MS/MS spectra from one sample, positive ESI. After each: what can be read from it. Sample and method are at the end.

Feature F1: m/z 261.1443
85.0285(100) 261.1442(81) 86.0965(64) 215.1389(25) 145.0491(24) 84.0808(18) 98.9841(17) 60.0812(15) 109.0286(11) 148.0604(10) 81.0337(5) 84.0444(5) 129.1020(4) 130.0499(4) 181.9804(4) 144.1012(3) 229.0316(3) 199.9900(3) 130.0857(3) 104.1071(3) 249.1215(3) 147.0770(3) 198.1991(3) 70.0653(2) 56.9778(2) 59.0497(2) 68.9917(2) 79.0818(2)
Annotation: Ion C11H21N2O5+, likely [M+H]+ of C11H20N2O5; structure open. Class: Carboxylic acids and derivatives. (p = 0.83). Retention 0.4 min.
Peak formulas, by exact mass: 60.0812 C3H10N+; 81.0337 C5H5O+; 84.0444 C4H6NO+; 84.0808 C5H10N+; 85.0285 C4H5O2+; 86.0965 C5H12N+; 109.0286 C6H5O2+; 129.1020 C6H13N2O+; 145.0491 C6H9O4+; 148.0604 C5H10NO4+; 215.1389 C10H19N2O3+ loss of CH2O2; 261.1442 C11H21N2O5+ (precursor)

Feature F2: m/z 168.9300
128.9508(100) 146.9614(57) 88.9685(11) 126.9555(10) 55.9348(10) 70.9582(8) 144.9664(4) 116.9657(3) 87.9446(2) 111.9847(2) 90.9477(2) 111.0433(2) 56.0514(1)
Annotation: Reads as inorganic or metal-containing ion. (p = 0.80). Retention 0.9 min.

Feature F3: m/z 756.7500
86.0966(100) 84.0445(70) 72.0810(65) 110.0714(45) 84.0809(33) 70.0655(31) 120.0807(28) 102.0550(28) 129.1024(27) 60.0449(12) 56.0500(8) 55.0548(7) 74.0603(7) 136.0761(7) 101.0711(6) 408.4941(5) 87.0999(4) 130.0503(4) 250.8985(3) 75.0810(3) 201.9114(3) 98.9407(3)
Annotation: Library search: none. No confident formula. Retention 4.1 min.

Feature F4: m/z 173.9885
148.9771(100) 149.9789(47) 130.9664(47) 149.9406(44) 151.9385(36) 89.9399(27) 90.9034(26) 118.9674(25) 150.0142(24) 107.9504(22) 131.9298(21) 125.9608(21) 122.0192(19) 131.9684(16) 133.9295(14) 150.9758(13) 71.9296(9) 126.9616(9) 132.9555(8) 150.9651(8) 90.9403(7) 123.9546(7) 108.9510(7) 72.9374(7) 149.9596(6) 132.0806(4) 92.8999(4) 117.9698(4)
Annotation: Reads as inorganic or metal-containing ion. (p = 0.80). Retention 12.0 min.

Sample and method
Organism: Mus musculus
Acquired on: Q Exactive
Preparation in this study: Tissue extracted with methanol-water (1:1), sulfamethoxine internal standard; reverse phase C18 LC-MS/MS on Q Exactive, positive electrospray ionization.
Material: vagina
Method: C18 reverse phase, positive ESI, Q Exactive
Sex: female
Extract: methanol-water (1:1)
Project: ABX 3D Mouse Plates 17-21
Repository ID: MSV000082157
